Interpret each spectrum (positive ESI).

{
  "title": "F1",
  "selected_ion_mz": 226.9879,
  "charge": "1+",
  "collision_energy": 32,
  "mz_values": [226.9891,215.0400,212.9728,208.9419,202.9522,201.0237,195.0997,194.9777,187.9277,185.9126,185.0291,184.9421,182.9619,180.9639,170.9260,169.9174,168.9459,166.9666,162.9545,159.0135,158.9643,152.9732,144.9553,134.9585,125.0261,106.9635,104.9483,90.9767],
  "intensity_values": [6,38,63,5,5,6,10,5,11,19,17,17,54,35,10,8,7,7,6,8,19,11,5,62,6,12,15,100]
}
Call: Likely inorganic or metal-containing ion. (p = 0.80) The spectrum may be mixed. Elutes at 17.4 min.

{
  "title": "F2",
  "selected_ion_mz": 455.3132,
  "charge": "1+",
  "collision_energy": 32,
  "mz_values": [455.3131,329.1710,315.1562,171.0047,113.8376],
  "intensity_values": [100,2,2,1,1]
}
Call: Tentatively 1-O-decyl 2-O-(7-methyloctyl) benzene-1,2-dicarboxylate, CCCCCCCCCCOC(=O)c1ccccc1C(=O)OCCCCCCC(C)C or a related isomer (C27H44O4, [M+Na]+). Class: Benzene and substituted derivatives. (p = 0.51). Elutes at 17.3 min.
Structure candidates for C27H44O4 [M+Na]+, most likely first: 2-O-decyl 1-O-nonyl benzene-1,2-dicarboxylate, CCCCCCCCCCOC(=O)c1ccccc1C(=O)OCCCCCCCCC, p=29% | CC(C)CCCCCCCOC(=O)c1ccccc1C(=O)OCCCCCCC(C)C, p=9% | 2-O-(8-methylnonyl) 1-O-nonyl benzene-1,2-dicarboxylate, CCCCCCCCCOC(=O)c1ccccc1C(=O)OCCCCCCCC(C)C, p=8% | 1-O-decyl 2-O-(7-methyloctyl) benzene-1,2-dicarboxylate, CCCCCCCCCCOC(=O)c1ccccc1C(=O)OCCCCCCC(C)C, p=5% | not listed, p=49%
Annotated peaks: 315.1562 = C17H24NaO4+ (loss of C10H20) | 455.3131 = C27H44NaO4+ precursor

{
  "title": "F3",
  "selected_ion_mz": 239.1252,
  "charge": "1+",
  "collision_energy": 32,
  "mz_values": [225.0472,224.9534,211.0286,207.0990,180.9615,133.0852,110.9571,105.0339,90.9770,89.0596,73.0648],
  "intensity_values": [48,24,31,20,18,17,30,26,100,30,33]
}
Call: By mass alone: 89.0596 C4H9O2+, 73.0648 C4H9O+. Possible markers: 89.0596 (polyethylene glycol unit). No confident formula. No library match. The spectrum may be mixed. Elutes at 17.4 min.

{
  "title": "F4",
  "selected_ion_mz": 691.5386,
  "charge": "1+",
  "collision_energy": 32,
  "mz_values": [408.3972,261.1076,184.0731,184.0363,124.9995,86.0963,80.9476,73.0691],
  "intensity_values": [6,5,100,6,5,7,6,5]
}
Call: Likely formula C37H75N2O7P ([M+H]+, ion C37H76N2O7P+). (p = 0.78). Elutes at 17.3 min.
Annotated peaks: 86.0963 = C5H12N+ | 124.9995 = C2H6O4P+ | 184.0363 = C4H11NO5P+ | 184.0731 = C5H15NO4P+

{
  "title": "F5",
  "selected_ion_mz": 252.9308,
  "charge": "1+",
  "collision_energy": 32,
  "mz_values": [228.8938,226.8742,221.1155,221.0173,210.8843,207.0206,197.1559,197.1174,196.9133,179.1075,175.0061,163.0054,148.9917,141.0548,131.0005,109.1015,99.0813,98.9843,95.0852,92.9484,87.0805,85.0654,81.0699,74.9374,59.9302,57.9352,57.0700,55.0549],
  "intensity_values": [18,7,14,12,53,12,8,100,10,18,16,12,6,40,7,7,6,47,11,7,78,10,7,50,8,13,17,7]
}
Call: Mass differences fit C3H6 to 210.8843. No confident formula. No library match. The spectrum may be mixed. Elutes at 17.3 min.

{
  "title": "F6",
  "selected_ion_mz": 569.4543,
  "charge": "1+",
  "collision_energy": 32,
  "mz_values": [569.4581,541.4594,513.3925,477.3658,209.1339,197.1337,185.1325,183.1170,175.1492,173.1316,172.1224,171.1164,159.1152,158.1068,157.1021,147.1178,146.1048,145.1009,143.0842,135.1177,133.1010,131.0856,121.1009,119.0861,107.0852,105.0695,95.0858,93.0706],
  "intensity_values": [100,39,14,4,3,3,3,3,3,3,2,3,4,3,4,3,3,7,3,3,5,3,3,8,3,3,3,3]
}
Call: Mass differences fit CO to 541.4594, C4H8 to 513.3925. By mass alone: 171.1164 C13H15+, 145.1009 C11H13+, 133.1010 C10H13+, 131.0856 C10H11+, 121.1009 C9H13+, 119.0861 C9H11+, 107.0852 C8H11+, 105.0695 C8H9+, 95.0858 C7H11+. No confident formula. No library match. Elutes at 17.4 min.

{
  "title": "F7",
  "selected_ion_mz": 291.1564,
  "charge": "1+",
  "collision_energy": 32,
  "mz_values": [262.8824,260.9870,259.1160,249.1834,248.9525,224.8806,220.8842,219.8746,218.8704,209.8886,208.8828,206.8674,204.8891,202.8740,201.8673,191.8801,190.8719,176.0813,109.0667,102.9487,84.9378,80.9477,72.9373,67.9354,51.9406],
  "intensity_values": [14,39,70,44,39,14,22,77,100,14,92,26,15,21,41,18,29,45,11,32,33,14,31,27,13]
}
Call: Likely inorganic or metal-containing ion. (p = 0.80). Elutes at 17.3 min.

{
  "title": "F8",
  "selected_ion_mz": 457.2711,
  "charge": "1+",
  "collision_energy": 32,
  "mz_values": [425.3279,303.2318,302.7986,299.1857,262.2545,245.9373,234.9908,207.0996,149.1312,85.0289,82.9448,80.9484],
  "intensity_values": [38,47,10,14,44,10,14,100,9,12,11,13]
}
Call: Best ion formula, uncertain: C26H42KO4+. This ion alone may not settle the call. Elutes at 17.3 min.

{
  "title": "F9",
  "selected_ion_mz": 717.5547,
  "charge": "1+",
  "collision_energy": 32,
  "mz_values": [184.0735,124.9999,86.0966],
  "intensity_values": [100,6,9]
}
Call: Likely formula C39H77N2O7P ([M+H]+, ion C39H78N2O7P+). (p = 0.89). Elutes at 17.4 min.
Annotated peaks: 86.0966 = C5H12N+ | 124.9999 = C2H6O4P+ | 184.0735 = C5H15NO4P+

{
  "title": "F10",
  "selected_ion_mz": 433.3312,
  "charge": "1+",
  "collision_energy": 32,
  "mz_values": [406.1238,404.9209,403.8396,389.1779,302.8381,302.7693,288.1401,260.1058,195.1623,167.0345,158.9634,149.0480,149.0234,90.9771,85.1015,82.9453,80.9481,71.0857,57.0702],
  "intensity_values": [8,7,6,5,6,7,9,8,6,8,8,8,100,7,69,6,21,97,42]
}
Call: Likely formula C27H44O4 ([M+H]+, ion C27H45O4+). Class: Benzene and substituted derivatives. This scan alone may not settle the call. (p = 0.85). Elutes at 17.3 min.
Structure candidates for C27H44O4 [M+H]+, most likely first: CC(C)CCCCCCCOC(=O)c1ccccc1C(=O)OCCCCCCC(C)C, p=12% | 2-O-decyl 1-O-nonyl benzene-1,2-dicarboxylate, CCCCCCCCCCOC(=O)c1ccccc1C(=O)OCCCCCCCCC, p=8% | not listed, p=80%
Annotated peaks: 57.0702 = C4H9+ | 71.0857 = C5H11+ | 85.1015 = C6H13+ | 149.0234 = C8H5O3+ | 167.0345 = C8H7O4+

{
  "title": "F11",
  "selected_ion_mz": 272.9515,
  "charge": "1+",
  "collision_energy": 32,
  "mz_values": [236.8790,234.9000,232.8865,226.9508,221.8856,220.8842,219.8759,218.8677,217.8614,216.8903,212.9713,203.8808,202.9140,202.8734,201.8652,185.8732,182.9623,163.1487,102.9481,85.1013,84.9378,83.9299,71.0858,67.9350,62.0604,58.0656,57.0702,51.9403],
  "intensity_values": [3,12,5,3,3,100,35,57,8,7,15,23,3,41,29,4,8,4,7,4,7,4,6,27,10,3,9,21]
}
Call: Likely inorganic or metal-containing ion. (p = 0.80) The spectrum may be mixed. Elutes at 17.3 min.

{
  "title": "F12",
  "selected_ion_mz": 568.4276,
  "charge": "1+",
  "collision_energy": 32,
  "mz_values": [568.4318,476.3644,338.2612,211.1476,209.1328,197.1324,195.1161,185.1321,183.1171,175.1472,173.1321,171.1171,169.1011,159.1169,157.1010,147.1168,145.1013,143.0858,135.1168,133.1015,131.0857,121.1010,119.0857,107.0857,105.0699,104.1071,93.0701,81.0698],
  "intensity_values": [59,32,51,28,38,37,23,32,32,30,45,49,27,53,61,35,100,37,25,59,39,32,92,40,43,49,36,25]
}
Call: By mass alone: 173.1321 C13H17+, 171.1171 C13H15+, 169.1011 C13H13+, 159.1169 C12H15+, 157.1010 C12H13+, 147.1168 C11H15+, 145.1013 C11H13+, 143.0858 C11H11+, 135.1168 C10H15+, 133.1015 C10H13+, 131.0857 C10H11+, 121.1010 C9H13+, 119.0857 C9H11+, 107.0857 C8H11+, 105.0699 C8H9+, 104.1071 C5H14NO+, 93.0701 C7H9+, 81.0698 C6H9+. Possible markers: 104.1071 (choline). Tentative formulas, best first: C36H59NO2P+ (100% of fragment height). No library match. Elutes at 17.3 min.

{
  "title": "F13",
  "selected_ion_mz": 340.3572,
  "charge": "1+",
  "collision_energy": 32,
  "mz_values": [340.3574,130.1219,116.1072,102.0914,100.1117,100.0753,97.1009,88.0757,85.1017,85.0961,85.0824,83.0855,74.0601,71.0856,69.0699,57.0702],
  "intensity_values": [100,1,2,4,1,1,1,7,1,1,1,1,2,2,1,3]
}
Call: Tentatively Docosanamide, CCCCCCCCCCCCCCCCCCCCCC(N)=O or a related isomer (C22H45NO, [M+H]+). (p = 0.64). Elutes at 17.4 min.
Structure candidates for C22H45NO [M+H]+, most likely first: Docosanamide, CCCCCCCCCCCCCCCCCCCCCC(N)=O, p=64% | not listed, p=36%
Annotated peaks: 57.0702 = C4H9+ | 69.0699 = C5H9+ | 71.0856 = C5H11+ | 74.0601 = C3H8NO+ | 83.0855 = C6H11+ | 85.1017 = C6H13+ | 88.0757 = C4H10NO+ | 97.1009 = C7H13+ | 100.0753 = C5H10NO+ | 100.1117 = C6H14N+ | 102.0914 = C5H12NO+ | 116.1072 = C6H14NO+ | 130.1219 = C7H16NO+ | 340.3574 = C22H46NO+ precursor

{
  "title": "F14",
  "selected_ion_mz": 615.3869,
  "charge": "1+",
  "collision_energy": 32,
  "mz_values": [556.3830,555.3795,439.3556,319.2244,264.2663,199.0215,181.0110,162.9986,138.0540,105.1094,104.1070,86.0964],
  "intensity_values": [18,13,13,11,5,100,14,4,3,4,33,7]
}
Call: Mass differences fit C6H8O6 to 439.3556. By mass alone: 104.1070 C5H14NO+, 86.0964 C5H12N+. Possible markers: 104.1070 (choline). No confident formula. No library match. Elutes at 17.4 min.

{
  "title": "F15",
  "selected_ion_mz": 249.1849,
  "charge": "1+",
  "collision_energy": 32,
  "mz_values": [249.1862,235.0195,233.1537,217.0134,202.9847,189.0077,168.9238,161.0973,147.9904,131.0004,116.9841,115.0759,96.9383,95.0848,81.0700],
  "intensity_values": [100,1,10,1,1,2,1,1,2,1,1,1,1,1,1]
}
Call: Best ion formula, uncertain: C16H25O2+. This scan alone may not settle the call. (p = 0.80) The spectrum may be mixed. Elutes at 17.4 min.
Annotated peaks: 81.0700 = C6H9+ (loss of C10H16O2) | 95.0848 = C7H11+ (loss of C9H14O2) | 115.0759 = C6H11O2+ (loss of C10H14) | 233.1537 = C15H21O2+ (loss of CH4) | 249.1862 = C16H25O2+ precursor

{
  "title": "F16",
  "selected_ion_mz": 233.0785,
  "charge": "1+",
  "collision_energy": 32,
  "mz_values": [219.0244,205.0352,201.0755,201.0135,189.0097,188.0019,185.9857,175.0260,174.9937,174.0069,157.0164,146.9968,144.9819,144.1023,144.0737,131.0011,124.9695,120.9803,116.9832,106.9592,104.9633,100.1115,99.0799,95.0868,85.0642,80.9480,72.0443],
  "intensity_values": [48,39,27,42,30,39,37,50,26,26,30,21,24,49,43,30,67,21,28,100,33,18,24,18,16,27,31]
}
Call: By mass alone: 144.1023 C7H14NO2+, 72.0443 C3H6NO+. No confident formula. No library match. Elutes at 17.3 min.

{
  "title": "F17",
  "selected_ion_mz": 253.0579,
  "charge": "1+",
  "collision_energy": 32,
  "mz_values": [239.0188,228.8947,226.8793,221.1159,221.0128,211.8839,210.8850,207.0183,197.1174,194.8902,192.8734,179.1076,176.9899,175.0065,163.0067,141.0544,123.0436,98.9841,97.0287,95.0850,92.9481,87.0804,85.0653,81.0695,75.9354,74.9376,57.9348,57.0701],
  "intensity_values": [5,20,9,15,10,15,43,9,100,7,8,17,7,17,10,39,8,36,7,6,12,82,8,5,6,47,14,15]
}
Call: By mass alone: 141.0544 C7H9O3+, 97.0287 C5H5O2+, 87.0804 C5H11O+, 85.0653 C5H9O+, 57.0701 C4H9+. No confident formula. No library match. The spectrum may be mixed. Elutes at 17.3 min.

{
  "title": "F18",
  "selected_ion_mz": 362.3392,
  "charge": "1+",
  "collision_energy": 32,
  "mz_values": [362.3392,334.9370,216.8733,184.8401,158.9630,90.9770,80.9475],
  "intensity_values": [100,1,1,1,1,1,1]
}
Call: Composition C22H45NNaO+; not identified further. This ion alone may not settle the call. Elutes at 17.4 min.

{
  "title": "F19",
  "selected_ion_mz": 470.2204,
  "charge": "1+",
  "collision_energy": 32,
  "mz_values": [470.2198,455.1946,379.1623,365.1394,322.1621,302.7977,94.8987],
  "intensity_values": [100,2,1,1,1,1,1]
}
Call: Composition C30H29N3NaO+; not identified further. This ion alone may not settle the call. Elutes at 17.4 min.

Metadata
Organism: Homo sapiens
MS platform: Thermo Q Exactive HF-X Orbitrap
Study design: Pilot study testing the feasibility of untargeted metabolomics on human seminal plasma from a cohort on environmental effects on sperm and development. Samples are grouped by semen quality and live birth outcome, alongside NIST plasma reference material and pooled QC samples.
Run type: standard
Material: NIST SRM 1950 blood plasma
This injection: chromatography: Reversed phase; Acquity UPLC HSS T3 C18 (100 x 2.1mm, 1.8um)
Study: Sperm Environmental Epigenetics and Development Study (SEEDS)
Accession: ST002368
